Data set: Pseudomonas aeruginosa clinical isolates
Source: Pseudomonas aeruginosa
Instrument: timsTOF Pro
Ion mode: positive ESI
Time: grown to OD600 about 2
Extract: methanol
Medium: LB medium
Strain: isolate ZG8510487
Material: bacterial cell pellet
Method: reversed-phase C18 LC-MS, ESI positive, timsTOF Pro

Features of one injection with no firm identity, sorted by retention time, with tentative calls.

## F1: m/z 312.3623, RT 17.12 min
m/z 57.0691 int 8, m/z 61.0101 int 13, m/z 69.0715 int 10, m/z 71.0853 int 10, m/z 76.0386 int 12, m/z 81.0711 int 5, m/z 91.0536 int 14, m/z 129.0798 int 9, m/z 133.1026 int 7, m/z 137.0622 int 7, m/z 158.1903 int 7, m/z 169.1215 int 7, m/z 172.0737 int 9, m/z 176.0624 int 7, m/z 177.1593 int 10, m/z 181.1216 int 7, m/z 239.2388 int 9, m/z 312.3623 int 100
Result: Tentative composition C21H46N+.

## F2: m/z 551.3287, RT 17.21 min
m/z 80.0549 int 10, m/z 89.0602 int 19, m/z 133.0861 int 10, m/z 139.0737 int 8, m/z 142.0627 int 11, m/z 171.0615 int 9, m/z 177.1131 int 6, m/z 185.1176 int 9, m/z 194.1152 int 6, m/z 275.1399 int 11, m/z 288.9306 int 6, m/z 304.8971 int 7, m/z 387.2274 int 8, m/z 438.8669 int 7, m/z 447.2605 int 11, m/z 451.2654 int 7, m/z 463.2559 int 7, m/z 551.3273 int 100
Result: By mass alone: 133.0861 C6H13O3+, 89.0602 C4H9O2+. Commonly read as 133.0861 (polyethylene glycol unit), 89.0602 (polyethylene glycol unit), though other structures fit.

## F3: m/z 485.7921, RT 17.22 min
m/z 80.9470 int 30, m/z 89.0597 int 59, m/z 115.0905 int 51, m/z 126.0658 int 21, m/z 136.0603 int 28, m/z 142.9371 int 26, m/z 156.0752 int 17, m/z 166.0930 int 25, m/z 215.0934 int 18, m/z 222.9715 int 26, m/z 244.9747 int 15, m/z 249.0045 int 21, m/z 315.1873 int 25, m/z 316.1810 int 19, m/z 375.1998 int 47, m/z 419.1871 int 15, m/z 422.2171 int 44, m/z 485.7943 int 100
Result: By mass alone: 126.0658 C5H8N3O+, 89.0597 C4H9O2+. Commonly read as 89.0597 (polyethylene glycol unit), though other structures fit.

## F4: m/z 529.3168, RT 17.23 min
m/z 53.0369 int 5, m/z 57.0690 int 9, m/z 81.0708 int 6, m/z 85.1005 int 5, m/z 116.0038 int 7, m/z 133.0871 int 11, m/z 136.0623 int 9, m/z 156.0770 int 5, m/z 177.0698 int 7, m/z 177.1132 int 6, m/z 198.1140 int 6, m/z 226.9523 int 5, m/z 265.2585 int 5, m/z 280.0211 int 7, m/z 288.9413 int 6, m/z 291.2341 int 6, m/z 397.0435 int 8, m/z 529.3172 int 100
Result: By mass alone: 156.0770 C6H10N3O2+.

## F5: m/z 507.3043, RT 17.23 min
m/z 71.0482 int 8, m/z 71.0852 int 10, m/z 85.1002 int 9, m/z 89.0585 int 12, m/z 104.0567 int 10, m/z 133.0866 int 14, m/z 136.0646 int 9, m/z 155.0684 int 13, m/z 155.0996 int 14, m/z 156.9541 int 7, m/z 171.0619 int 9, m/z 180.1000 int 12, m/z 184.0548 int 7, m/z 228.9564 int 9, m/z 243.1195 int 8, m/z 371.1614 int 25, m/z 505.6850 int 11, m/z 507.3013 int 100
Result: By mass alone: 133.0866 C6H13O3+, 71.0852 C5H11+. Commonly read as 133.0866 (polyethylene glycol unit), though other structures fit.

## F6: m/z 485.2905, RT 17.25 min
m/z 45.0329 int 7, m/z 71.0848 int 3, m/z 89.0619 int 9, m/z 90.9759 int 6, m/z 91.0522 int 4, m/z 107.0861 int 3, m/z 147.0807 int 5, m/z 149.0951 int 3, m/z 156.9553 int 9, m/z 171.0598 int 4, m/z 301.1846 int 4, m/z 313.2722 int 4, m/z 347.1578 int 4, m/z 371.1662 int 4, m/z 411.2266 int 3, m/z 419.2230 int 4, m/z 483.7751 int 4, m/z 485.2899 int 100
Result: By mass alone: 107.0861 C8H11+, 45.0329 C2H5O+.

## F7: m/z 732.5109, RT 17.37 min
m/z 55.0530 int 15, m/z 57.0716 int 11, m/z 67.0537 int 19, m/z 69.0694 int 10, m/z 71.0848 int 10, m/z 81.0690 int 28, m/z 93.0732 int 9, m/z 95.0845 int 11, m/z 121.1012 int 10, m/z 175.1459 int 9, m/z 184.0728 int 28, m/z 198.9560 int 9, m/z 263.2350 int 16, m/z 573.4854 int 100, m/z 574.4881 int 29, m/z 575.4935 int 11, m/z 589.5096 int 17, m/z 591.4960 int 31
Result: By mass alone: 121.1012 C9H13+, 69.0694 C5H9+, 67.0537 C5H7+.

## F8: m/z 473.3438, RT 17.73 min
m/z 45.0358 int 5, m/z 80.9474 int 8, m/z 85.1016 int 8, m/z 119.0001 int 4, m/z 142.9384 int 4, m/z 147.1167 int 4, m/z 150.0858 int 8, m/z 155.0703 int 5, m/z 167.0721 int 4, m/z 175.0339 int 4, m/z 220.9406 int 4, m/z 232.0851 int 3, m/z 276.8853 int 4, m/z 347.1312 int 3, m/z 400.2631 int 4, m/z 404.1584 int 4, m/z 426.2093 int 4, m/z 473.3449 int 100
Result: By mass alone: 155.0703 C8H11O3+, 147.1167 C11H15+, 85.1016 C6H13+.
